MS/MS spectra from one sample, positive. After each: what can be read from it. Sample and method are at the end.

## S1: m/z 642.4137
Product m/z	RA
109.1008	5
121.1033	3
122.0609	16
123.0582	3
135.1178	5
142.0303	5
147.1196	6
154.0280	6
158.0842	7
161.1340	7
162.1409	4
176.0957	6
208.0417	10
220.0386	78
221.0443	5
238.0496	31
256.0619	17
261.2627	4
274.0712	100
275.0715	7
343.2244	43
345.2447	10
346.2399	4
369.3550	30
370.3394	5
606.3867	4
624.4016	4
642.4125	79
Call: Formula candidates: C34H61NO8P+ (score 0.64, explains 100%). The first would be C34H60NO8P as [M+H]+. Assuming C34H61NO8P+: fragments: 624.4016 C34H59NO7P+, 369.3550 C27H45+, 345.2447 C22H33O3+, 161.1340 C12H17+, 158.0842 C7H12NO3+, 154.0280 C3H9NO4P+, 147.1196 C11H15+, 135.1178 C10H15+, 122.0609 C7H8NO+, 109.1008 C8H13+. Elutes at 8.9 min.

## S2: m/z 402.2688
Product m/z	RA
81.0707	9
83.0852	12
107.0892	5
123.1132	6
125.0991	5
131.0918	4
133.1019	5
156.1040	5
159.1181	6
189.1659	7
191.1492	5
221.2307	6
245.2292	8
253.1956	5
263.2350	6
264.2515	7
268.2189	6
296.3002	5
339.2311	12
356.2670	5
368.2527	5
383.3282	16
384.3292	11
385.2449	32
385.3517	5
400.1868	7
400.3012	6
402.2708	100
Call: Losses from the precursor: NH3 to 385.2449, CH2O2 to 356.2670. By mass alone: 83.0852 C6H11+. Elutes at 7.3 min.

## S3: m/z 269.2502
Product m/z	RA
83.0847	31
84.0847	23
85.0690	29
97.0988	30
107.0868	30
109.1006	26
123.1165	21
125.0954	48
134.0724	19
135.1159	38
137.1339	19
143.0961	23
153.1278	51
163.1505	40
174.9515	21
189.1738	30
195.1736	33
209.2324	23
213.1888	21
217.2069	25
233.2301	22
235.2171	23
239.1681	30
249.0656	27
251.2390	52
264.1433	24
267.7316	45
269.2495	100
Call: Ion formula probably C17H33O2+. Elutes at 7.9 min.

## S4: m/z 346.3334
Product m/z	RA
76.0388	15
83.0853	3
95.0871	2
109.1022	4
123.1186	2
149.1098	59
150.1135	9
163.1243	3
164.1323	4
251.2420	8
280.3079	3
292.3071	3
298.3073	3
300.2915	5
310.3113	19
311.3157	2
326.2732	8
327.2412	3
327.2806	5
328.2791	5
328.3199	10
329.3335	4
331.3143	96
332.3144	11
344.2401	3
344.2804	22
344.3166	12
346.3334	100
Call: Ion formula probably C20H44NO3+. A better scan would help confirm this. (p = 0.68). Elutes at 8.3 min.
Peaks: 76.0388 C2H6NO2+; 109.1022 C8H13+; 300.2915 C18H38NO2+ (C2H6O lost); 310.3113 C20H40NO+ (2 H2O lost); 328.3199 C20H42NO2+ (H2O lost); 346.3334 precursor

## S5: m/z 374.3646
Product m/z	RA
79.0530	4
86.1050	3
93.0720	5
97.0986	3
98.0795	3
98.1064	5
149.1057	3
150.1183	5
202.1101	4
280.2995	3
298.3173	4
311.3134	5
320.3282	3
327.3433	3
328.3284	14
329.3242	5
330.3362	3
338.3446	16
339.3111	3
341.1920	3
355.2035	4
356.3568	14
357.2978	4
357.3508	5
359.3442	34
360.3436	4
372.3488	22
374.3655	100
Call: Ion formula probably C22H48NO3+. Elutes at 8.9 min.

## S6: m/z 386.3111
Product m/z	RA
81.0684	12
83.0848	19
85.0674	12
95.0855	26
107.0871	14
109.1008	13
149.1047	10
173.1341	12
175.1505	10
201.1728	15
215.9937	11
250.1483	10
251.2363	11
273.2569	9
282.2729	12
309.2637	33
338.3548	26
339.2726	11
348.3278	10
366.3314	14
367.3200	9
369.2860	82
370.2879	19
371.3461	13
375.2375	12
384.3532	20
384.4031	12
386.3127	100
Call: Losses from the precursor: NH3 to 369.2860. Formula candidates: C25H40NO2+ (score 0.54, explains 59%). The first would be C25H39NO2 as [M+H]+. Assuming C25H40NO2+: assigned ions: 369.2860 C25H37O2+, 339.2726 C24H35O+, 309.2637 C23H33+, 273.2569 C20H33+, 251.2363 C17H31O+, 175.1505 C13H19+, 173.1341 C13H17+, 109.1008 C8H13+, 107.0871 C8H11+, 95.0855 C7H11+, 83.0848 C6H11+. Elutes at 8.7 min.

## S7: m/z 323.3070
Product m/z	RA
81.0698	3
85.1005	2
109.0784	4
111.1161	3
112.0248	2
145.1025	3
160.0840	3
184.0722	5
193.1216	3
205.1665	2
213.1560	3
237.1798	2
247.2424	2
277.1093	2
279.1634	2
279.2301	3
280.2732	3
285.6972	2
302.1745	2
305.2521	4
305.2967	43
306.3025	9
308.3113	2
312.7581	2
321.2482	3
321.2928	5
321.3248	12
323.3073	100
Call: Ion formula probably C20H39N2O+. (p = 0.57). Elutes at 8.4 min.
Candidates for C20H38N2O [M+H]+, with the chance of each: 17-(4,5-dihydro-1H-imidazol-2-yl)heptadec-9-en-7-ol, CCCCCCC(O)CC=CCCCCCCCC1=NCCN1 0.15; 1-[2-[(E)-pentadec-8-enyl]-1,2-dihydroimidazol-3-yl]ethanol, CCCCCCC=CCCCCCCCC1NC=CN1C(C)O 0.06; 1-[2-[(E)-pentadec-5-enyl]-1,2-dihydroimidazol-3-yl]ethanol, CCCCCCCCCC=CCCCCC1NC=CN1C(C)O 0.05; 1-[2-[(E)-pentadec-9-enyl]-1,2-dihydroimidazol-3-yl]ethanol, CCCCCC=CCCCCCCCCC1NC=CN1C(C)O 0.05; CCCC=CCCCCCCCCCCC1NC=CN1C(C)O 0.05; other 0.64
Peaks: 81.0698 C6H9+; 85.1005 C6H13+; 109.0784 C6H9N2+; 111.1161 C8H15+; 145.1025 C11H13+; 247.2424 C18H31+ (C2H8N2O lost); 305.2967 C20H37N2+ (H2O lost); 323.3073 precursor

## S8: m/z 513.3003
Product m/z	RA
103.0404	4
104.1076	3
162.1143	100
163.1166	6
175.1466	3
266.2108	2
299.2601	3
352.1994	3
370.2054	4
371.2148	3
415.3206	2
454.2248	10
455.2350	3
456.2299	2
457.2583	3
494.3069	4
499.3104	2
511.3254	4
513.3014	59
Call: Formula candidates: C26H45N2O6S+ (score 0.11, explains 85%). Elutes at 7.0 min.

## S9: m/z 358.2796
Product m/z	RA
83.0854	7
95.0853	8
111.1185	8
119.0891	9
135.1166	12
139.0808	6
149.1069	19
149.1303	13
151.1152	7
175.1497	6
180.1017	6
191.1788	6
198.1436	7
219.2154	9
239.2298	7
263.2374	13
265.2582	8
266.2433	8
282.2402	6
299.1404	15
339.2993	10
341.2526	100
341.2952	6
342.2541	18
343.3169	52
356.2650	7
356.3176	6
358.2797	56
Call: Losses from the precursor: NH3 to 341.2526. By mass alone: 111.1185 C8H15+, 83.0854 C6H11+. Elutes at 7.7 min.

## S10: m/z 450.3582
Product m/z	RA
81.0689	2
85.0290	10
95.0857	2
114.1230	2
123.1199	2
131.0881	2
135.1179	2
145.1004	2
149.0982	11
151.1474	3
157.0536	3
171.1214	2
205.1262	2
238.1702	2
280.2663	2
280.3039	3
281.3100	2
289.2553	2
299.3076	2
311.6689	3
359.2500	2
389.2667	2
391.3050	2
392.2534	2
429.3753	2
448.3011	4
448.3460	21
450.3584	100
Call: Ion formula probably C27H48NO4+. This ion alone may not settle the call. (p = 0.69). Elutes at 8.4 min.
Peaks: 81.0689 C6H9+; 85.0290 C4H5O2+; 95.0857 C7H11+; 131.0881 C10H11+; 135.1179 C10H15+; 145.1004 C11H13+; 149.0982 C10H13O+; 151.1474 C11H19+; 205.1262 C13H17O2+; 280.2663 C18H34NO+; 280.3039 C19H38N+; 289.2553 C20H33O+; 450.3584 precursor

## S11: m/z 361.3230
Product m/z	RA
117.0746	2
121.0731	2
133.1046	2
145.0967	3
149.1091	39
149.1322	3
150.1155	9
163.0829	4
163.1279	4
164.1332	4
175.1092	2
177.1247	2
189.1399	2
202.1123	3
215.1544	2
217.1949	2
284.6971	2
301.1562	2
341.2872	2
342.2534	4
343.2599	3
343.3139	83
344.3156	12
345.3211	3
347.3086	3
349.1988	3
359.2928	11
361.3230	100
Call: Losses from the precursor: H2O to 343.3139. Formula candidates: C23H41N2O+ (score 0.88, explains 46%); C21H46O2P+ (score 0.08, explains 41%). The first would be C23H40N2O as [M+H]+. Assuming C23H41N2O+: fragments: 347.3086 C22H39N2O+, 343.3139 C23H39N2+, 149.1322 C11H17+, 149.1091 C9H13N2+. Elutes at 7.9 min.

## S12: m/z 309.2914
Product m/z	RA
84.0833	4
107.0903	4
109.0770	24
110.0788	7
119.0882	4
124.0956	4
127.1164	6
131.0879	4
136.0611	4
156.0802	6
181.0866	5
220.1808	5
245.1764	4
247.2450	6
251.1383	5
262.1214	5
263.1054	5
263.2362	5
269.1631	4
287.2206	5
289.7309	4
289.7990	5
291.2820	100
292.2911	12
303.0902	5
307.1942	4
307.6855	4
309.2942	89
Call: C19H37N2O+; most likely C19H36N2O as [M+H]+. No structure assigned. (p = 0.72). Elutes at 7.2 min.
Peaks: 84.0833 C5H10N+; 109.0770 C6H9N2+; 119.0882 C9H11+; 131.0879 C10H11+; 247.2450 C18H31+ (CH6N2O lost); 263.2362 C18H31O+ (CH6N2 lost); 291.2820 C19H35N2+ (H2O lost); 309.2942 precursor

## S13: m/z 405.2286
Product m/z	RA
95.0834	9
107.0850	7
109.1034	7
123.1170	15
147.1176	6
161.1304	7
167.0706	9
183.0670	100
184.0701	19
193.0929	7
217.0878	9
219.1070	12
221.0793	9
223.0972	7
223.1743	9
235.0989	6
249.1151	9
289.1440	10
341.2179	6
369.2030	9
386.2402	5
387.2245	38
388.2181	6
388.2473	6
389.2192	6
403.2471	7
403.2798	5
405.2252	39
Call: Ion formula probably C23H33O6+. (p = 0.59). Elutes at 7.4 min.
Peaks: 107.0850 C8H11+; 109.1034 C8H13+; 123.1170 C9H15+; 147.1176 C11H15+; 167.0706 C9H11O3+; 183.0670 C9H11O4+; 217.0878 C13H13O3+; 223.0972 C12H15O4+; 235.0989 C13H15O4+; 249.1151 C14H17O4+; 289.1440 C17H21O4+

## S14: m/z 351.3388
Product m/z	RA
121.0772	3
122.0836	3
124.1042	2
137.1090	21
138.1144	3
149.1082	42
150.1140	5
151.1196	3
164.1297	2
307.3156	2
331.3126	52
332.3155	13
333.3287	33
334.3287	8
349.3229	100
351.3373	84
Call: Ion formula probably C22H43N2O+. Elutes at 8.4 min.

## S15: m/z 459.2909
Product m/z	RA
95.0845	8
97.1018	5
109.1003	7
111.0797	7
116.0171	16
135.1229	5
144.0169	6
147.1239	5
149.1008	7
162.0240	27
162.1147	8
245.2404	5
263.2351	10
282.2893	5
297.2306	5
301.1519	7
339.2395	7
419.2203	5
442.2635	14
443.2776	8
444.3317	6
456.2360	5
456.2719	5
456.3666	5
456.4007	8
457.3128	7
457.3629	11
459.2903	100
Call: Ion formula probably C22H45NaO6P+. This ion alone may not settle the call. Elutes at 7.1 min.

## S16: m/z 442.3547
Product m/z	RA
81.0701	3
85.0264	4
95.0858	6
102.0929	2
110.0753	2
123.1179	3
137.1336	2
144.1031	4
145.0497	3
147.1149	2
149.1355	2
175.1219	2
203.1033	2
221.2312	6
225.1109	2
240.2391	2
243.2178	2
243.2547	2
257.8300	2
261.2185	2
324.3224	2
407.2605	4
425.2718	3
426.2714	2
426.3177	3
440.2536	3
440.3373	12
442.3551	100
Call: Ion formula probably C25H48NO5+. This ion alone may not settle the call. Elutes at 8.0 min.

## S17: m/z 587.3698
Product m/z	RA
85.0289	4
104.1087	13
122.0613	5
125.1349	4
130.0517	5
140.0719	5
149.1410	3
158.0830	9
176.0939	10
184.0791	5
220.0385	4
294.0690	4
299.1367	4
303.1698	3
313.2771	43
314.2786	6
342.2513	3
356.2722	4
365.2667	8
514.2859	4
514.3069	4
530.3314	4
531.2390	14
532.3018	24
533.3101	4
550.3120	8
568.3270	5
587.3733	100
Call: By mass alone: 149.1410 C5H17N4O+, 125.1349 C9H17+, 104.1087 C5H14NO+. Commonly read as 104.1087 (choline), though other structures fit. Elutes at 7.4 min.

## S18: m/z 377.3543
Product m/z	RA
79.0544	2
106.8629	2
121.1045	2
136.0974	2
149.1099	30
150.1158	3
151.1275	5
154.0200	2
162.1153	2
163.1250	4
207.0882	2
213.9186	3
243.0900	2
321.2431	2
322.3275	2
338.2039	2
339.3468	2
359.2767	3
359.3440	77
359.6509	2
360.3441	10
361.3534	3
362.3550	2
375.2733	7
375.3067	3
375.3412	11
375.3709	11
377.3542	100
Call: C24H45N2O+; most likely C24H44N2O as [M+H]+. No structure assigned. A better scan would help confirm this. (p = 0.86). Elutes at 9.0 min.
Peaks: 149.1099 C9H13N2+; 163.1250 C10H15N2+; 359.3440 C24H43N2+ (H2O lost); 377.3542 precursor

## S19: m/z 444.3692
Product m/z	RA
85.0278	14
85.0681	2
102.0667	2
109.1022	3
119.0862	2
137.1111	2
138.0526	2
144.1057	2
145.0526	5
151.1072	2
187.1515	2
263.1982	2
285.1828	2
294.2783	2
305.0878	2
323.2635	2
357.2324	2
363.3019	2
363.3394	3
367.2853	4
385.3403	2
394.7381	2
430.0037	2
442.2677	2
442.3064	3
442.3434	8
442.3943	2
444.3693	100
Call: Ion formula probably C25H50NO5+. A better scan would help confirm this. Elutes at 8.4 min.

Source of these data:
Organism or sample type: Mus musculus
MS platform: maXis
Preparation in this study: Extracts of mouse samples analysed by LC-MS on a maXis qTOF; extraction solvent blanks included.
Sample metadata: model: MUP-uPA; genotype: Cd8a knockout
Study: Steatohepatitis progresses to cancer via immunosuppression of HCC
